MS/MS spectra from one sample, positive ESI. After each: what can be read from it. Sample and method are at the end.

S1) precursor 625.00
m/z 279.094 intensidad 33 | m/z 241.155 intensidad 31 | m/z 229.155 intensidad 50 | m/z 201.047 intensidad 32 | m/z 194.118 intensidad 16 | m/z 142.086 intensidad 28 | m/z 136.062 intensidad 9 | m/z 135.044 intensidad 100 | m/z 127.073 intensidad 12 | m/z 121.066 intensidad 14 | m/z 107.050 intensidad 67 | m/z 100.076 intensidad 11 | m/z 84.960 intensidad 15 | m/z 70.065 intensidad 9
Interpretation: Likely inorganic or metal-containing ion. A better scan would help confirm this. Retention 61 s.

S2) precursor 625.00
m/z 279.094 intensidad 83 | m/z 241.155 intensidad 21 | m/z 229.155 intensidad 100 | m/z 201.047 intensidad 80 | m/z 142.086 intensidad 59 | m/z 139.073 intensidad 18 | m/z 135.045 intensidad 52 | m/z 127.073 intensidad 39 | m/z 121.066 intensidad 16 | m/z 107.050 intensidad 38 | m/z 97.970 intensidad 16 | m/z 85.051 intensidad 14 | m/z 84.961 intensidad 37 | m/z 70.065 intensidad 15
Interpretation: Likely inorganic or metal-containing ion. A better scan would help confirm this. Retention 55 s.

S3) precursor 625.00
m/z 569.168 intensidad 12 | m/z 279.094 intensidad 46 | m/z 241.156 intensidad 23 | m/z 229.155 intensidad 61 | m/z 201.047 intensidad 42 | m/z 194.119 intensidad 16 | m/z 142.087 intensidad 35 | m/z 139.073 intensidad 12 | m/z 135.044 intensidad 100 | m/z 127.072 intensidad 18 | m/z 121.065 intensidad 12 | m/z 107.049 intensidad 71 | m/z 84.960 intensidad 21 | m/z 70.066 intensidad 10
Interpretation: Likely inorganic or metal-containing ion. A better scan would help confirm this. Retention 58 s.

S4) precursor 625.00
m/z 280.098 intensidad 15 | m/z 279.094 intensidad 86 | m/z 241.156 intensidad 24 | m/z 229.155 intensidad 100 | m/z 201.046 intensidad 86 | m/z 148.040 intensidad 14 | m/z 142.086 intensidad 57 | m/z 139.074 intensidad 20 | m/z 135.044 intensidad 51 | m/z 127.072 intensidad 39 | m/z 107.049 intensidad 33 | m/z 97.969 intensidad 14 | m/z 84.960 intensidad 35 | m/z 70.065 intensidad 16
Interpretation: Likely inorganic or metal-containing ion. A better scan would help confirm this. Retention 55 s.

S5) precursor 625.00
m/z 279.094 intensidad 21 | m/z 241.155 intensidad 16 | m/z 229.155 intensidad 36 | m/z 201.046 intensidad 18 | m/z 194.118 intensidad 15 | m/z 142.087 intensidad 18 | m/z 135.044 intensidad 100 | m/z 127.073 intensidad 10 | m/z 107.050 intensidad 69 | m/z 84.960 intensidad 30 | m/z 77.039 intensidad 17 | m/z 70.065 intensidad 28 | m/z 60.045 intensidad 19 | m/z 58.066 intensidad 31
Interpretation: Likely inorganic or metal-containing ion. A better scan would help confirm this. Retention 59 s.

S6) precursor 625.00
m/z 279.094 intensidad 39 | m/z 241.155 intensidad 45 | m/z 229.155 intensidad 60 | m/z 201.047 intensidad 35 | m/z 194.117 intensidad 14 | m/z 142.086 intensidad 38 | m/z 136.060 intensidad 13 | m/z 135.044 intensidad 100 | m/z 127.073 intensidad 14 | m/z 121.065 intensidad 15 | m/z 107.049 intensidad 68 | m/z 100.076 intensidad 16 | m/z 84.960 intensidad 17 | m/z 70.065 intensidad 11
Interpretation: Likely inorganic or metal-containing ion. A better scan would help confirm this. Retention 61 s.

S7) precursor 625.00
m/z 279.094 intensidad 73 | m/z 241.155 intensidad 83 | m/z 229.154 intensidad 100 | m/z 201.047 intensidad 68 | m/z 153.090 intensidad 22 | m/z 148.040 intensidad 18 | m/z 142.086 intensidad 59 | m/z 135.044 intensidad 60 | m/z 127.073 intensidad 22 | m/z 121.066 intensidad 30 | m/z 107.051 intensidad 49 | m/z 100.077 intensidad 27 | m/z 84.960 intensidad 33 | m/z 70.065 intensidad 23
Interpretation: Likely inorganic or metal-containing ion. A better scan would help confirm this. Retention 62 s.

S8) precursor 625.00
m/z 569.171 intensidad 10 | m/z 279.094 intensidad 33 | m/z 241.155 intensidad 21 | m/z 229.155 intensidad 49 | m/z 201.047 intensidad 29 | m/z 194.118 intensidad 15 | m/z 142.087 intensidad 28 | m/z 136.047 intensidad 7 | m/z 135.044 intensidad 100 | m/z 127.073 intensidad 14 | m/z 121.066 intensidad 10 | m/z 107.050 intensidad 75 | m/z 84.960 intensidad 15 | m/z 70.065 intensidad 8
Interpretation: Likely inorganic or metal-containing ion. A better scan would help confirm this. Retention 59 s.

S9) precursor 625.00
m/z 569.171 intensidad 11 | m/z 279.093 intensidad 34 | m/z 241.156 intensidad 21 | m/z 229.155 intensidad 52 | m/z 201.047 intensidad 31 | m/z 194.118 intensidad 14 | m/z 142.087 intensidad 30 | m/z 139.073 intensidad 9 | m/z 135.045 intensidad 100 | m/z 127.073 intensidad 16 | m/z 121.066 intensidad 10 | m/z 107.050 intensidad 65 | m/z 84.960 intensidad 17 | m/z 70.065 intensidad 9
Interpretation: Likely inorganic or metal-containing ion. A better scan would help confirm this. Retention 59 s.

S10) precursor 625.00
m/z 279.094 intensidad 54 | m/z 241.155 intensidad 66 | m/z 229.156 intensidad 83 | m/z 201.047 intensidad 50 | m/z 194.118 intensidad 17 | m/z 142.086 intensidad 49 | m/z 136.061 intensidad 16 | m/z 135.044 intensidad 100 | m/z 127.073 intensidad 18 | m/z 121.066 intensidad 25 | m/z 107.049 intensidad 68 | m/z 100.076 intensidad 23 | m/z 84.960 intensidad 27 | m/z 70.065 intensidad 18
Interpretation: Likely inorganic or metal-containing ion. A better scan would help confirm this. Retention 61 s.

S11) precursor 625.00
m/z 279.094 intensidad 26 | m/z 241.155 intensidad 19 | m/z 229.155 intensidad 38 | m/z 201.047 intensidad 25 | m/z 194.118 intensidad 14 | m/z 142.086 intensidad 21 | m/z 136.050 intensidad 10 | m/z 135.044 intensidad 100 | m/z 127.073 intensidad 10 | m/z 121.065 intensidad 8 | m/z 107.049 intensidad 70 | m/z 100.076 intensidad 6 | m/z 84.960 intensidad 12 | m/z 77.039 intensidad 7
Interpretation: Likely inorganic or metal-containing ion. A better scan would help confirm this. Retention 60 s.

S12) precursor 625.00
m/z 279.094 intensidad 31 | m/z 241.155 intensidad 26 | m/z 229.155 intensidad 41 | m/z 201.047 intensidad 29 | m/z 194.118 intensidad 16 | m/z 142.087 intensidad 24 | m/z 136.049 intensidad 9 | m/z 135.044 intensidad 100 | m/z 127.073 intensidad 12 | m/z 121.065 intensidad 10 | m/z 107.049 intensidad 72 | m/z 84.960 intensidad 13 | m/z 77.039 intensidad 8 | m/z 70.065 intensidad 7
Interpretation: Likely inorganic or metal-containing ion. A better scan would help confirm this. Retention 60 s.

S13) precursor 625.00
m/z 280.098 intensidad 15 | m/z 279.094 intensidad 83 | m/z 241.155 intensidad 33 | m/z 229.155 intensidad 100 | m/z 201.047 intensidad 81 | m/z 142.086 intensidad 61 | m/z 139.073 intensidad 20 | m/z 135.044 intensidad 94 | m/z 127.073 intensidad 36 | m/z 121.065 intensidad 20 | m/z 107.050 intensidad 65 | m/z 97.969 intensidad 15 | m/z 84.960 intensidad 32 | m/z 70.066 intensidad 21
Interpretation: Likely inorganic or metal-containing ion. A better scan would help confirm this. Retention 57 s.

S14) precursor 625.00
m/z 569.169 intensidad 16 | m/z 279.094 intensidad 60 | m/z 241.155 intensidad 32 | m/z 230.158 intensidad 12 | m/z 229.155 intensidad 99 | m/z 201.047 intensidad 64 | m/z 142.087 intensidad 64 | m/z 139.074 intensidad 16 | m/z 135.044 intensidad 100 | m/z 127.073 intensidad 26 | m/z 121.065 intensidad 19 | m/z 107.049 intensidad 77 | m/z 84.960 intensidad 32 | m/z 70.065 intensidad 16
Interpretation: Likely inorganic or metal-containing ion. A better scan would help confirm this. Retention 57 s.

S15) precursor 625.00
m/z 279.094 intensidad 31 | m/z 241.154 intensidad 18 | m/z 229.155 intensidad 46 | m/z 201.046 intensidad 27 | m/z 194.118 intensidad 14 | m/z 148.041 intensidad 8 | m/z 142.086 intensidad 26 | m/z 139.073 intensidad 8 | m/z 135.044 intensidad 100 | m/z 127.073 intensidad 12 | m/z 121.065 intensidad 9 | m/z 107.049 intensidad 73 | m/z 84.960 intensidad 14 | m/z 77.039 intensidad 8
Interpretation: Likely inorganic or metal-containing ion. A better scan would help confirm this. Retention 59 s.

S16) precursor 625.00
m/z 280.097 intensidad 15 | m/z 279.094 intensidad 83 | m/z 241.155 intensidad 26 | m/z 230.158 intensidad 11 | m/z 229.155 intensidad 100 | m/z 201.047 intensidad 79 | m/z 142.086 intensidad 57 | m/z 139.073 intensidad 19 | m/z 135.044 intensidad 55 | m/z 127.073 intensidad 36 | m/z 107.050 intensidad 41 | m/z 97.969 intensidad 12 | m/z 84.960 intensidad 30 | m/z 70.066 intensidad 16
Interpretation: Likely inorganic or metal-containing ion. A better scan would help confirm this. Retention 55 s.

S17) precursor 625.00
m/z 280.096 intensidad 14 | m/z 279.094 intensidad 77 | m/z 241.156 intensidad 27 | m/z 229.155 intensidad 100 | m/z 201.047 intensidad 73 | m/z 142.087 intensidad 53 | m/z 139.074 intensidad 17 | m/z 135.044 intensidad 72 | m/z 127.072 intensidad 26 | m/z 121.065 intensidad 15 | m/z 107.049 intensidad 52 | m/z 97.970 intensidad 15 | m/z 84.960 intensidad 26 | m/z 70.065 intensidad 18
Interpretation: Likely inorganic or metal-containing ion. A better scan would help confirm this. Retention 56 s.

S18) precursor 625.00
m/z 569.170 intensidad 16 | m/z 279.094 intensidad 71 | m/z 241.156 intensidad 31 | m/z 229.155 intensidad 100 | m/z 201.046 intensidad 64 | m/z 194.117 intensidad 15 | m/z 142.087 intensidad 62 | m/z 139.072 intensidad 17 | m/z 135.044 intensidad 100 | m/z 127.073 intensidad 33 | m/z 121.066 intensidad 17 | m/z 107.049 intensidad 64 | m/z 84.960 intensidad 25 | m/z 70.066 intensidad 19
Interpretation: Likely inorganic or metal-containing ion. A better scan would help confirm this. Retention 57 s.

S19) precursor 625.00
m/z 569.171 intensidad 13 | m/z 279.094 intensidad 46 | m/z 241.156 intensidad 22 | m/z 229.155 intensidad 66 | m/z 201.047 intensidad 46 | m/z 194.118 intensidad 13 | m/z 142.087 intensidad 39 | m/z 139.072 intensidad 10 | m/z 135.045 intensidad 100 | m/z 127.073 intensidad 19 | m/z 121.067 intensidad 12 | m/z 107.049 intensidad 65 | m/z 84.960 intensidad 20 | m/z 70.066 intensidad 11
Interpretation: Likely inorganic or metal-containing ion. A better scan would help confirm this. Retention 58 s.

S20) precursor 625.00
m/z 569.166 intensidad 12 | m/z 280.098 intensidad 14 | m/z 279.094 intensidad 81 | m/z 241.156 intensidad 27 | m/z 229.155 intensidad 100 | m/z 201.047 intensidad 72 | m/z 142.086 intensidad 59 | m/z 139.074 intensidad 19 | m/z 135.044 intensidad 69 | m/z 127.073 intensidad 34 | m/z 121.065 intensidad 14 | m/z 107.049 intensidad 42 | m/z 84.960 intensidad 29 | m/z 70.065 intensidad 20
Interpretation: Likely inorganic or metal-containing ion. A better scan would help confirm this. Retention 56 s.

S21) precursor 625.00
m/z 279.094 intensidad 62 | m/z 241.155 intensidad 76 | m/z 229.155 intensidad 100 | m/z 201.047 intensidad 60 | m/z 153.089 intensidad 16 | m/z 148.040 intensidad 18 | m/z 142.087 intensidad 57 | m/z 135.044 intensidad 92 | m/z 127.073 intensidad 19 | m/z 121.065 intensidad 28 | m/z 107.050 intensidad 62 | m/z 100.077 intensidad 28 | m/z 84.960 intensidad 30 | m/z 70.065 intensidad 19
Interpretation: Likely inorganic or metal-containing ion. A better scan would help confirm this. Retention 61 s.

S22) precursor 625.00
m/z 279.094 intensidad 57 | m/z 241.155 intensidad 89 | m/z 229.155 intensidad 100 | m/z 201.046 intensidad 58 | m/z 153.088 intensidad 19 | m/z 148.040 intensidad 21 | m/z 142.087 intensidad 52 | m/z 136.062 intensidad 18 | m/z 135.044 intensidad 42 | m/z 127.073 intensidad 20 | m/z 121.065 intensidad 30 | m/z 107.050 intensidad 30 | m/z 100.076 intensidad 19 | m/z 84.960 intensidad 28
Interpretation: Likely inorganic or metal-containing ion. A better scan would help confirm this. Retention 62 s.

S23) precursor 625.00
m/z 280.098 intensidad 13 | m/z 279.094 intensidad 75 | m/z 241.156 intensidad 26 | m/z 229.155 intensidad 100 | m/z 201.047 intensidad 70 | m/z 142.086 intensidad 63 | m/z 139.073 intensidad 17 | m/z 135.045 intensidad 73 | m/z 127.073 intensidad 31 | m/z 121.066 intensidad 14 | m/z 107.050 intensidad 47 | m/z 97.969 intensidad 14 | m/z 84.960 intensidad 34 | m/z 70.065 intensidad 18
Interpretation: Likely inorganic or metal-containing ion. A better scan would help confirm this. Retention 56 s.

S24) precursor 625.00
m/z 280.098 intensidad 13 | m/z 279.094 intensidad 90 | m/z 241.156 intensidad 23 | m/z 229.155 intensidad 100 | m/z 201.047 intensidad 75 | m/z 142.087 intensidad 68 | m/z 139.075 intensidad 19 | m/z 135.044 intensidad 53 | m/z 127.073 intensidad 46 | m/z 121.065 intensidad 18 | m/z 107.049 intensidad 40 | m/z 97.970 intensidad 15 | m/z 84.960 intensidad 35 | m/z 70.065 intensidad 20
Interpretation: Likely inorganic or metal-containing ion. A better scan would help confirm this. Retention 55 s.

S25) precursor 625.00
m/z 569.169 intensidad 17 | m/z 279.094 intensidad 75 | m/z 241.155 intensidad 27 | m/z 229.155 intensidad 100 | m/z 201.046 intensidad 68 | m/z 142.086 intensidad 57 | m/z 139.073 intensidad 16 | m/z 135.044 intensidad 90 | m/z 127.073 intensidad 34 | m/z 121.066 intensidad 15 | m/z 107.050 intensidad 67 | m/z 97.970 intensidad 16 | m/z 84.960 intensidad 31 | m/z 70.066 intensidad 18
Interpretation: Likely inorganic or metal-containing ion. A better scan would help confirm this. Retention 57 s.

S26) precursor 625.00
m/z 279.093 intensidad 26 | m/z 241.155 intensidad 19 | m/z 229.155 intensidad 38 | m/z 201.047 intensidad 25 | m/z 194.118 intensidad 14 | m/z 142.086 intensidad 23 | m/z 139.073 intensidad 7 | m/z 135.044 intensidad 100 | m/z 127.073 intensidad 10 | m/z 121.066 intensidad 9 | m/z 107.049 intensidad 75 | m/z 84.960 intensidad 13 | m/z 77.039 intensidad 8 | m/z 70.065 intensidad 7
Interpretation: Likely inorganic or metal-containing ion. A better scan would help confirm this. Retention 60 s.

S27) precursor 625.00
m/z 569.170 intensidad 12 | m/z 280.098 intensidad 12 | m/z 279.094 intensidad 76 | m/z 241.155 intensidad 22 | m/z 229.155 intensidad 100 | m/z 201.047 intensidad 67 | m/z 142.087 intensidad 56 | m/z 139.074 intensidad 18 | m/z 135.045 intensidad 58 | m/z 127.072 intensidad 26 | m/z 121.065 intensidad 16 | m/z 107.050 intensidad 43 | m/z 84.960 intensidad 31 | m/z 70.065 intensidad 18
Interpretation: Likely inorganic or metal-containing ion. A better scan would help confirm this. Retention 56 s.

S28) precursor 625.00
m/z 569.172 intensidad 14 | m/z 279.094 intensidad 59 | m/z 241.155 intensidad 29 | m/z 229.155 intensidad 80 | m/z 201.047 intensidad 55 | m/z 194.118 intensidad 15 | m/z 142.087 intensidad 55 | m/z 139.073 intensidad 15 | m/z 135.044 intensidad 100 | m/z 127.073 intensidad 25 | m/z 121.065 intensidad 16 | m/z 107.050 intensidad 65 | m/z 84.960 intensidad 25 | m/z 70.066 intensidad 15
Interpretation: Likely inorganic or metal-containing ion. A better scan would help confirm this. Retention 58 s.

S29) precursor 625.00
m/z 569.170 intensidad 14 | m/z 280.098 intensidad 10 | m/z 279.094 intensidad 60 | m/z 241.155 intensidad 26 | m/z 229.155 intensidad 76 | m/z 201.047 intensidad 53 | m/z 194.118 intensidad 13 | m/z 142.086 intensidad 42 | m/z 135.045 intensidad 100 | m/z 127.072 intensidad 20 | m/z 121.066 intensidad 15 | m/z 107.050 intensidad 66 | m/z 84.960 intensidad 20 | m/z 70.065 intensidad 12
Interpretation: Likely inorganic or metal-containing ion. A better scan would help confirm this. Retention 58 s.

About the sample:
Source given for the study: cover crops
Study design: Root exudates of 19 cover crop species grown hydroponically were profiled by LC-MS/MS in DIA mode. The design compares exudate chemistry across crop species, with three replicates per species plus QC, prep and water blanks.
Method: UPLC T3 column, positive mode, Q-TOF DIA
Material: root exudate
Setting: hydroponic
Study: CoverCrop RootExudates LCMS/MS DIA
